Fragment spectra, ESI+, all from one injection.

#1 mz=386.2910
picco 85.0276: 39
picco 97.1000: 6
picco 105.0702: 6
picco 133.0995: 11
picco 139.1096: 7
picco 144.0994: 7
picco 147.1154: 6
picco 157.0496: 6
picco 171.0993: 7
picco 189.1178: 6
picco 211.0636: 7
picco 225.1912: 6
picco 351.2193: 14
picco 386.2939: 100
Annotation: By mass alone: 157.0496 C7H9O4+, 105.0702 C8H9+. Formula: undetermined. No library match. RT = 3.5 min

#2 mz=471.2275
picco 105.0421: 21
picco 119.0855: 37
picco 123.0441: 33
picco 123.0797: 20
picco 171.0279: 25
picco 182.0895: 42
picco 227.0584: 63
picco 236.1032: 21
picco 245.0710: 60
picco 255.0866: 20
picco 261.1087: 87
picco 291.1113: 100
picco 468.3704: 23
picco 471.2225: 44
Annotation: By mass alone: 123.0441 C7H7O2+, 119.0855 C9H11+. Tentative formulas, best first: C21H35N4O6S+ (score 0.14, explains 88%). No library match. RT = 3.7 min

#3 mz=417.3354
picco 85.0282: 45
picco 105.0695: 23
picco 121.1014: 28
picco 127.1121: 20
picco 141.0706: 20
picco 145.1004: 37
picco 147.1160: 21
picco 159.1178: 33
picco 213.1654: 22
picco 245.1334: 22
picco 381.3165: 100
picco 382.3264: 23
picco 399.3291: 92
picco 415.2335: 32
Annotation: Tentative composition C27H45O3+. RT = 4.0 min

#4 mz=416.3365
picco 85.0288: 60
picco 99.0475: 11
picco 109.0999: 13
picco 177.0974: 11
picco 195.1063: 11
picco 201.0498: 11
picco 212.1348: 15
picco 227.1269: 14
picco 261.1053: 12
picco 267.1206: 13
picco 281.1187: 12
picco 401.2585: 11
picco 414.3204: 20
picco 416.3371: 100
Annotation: Tentative composition C23H46NO5+. A better scan would help confirm this. RT = 4.2 min

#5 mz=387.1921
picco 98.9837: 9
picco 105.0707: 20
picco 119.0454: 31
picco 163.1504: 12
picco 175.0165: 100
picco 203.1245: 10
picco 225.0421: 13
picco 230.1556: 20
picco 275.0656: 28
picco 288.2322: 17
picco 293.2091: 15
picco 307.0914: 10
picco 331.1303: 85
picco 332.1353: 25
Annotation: Tentative composition C21H27N2O5+. RT = 4.4 min

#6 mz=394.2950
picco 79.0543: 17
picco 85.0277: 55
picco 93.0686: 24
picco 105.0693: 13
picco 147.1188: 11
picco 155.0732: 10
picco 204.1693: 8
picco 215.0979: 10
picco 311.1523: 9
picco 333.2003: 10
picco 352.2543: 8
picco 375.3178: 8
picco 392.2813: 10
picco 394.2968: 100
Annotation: Tentative composition C23H40NO4+. RT = 4.5 min

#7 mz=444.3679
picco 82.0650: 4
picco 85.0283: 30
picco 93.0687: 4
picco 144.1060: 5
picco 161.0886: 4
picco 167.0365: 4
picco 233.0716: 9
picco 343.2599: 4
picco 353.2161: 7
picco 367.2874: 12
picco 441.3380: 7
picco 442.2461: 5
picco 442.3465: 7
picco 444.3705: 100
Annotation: Ion formula C25H50NO5+; adduct and structure open. A better scan would help confirm this. RT = 4.6 min

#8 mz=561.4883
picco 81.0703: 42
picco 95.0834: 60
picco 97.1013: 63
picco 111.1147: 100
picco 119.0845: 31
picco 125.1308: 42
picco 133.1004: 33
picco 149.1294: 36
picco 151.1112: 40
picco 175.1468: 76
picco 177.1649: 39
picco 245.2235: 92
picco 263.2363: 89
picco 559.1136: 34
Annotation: Tentative composition C36H65O4+. Some main peaks are unassigned, so the spectrum may be mixed. RT = 6.9 min

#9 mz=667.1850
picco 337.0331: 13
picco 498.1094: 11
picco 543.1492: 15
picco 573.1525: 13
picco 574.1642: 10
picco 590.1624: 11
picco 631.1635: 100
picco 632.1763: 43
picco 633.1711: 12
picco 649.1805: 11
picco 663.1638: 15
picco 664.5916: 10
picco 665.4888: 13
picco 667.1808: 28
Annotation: Tentative composition C28H36NaO17+. RT = 7.9 min

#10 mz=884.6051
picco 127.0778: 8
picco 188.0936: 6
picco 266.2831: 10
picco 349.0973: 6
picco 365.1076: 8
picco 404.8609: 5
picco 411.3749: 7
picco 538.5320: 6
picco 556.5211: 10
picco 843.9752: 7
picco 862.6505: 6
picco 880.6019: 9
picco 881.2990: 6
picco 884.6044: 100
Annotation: Tentative composition C46H87NNaO13+. A better scan would help confirm this. RT = 8.5 min

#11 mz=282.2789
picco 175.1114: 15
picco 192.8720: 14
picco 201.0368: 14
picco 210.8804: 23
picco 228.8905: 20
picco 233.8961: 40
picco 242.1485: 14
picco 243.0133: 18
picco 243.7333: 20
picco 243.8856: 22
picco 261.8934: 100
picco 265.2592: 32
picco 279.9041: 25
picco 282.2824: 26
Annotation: Formula: undetermined. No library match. RT = 8.6 min

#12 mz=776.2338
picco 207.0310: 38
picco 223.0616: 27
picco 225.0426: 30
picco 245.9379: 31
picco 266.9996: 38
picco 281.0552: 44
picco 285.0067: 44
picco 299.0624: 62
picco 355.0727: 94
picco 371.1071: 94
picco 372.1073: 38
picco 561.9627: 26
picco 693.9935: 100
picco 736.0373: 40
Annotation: Reads as siloxane background ion. A better scan would help confirm this. RT = 9.0 min

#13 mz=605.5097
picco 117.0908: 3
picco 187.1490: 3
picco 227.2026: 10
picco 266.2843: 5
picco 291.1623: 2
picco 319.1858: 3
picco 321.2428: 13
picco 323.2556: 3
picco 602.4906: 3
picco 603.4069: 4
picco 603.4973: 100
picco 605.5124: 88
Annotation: Tentative composition C36H70NaO5+. Another ion of the same compound would help confirm this. RT = 9.5 min

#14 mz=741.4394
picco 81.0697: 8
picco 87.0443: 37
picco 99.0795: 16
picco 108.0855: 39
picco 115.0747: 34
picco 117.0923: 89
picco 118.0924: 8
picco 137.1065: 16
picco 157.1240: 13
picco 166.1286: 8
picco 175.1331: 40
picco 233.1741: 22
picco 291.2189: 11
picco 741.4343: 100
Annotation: By mass alone: 87.0443 C4H7O2+, 81.0697 C6H9+. Formula: undetermined. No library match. RT = 9.5 min

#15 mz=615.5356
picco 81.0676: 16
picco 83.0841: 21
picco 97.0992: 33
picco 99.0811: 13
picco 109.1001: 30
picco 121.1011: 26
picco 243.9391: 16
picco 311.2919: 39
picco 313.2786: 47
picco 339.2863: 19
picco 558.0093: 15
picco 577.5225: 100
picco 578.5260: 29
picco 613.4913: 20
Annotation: Tentative composition C40H71O4+. RT = 9.8 min

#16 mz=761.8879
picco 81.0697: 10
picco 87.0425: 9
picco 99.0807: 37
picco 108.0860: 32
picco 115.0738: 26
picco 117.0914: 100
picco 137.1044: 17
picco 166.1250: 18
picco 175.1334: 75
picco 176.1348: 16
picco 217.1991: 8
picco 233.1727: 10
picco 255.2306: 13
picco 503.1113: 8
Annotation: By mass alone: 117.0914 C6H13O2+, 99.0807 C6H11O+, 81.0697 C6H9+. Formula: undetermined. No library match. RT = 9.8 min

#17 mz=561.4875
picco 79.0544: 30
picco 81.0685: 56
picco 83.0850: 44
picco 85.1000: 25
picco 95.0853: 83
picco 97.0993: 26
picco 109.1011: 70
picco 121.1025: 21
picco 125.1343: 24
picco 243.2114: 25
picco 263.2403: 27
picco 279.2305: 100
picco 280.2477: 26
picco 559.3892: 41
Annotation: Tentative composition C36H65O4+. RT = 9.8 min

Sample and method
Sample origin: Homo sapiens
MS platform: maXis
Preparation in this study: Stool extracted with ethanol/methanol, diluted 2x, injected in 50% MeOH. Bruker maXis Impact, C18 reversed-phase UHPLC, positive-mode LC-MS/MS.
Extract: 90% EtOH
Treatment: antibiotic use within <1 week
Material: stool
Clinical group: vaginal birth
Dataset: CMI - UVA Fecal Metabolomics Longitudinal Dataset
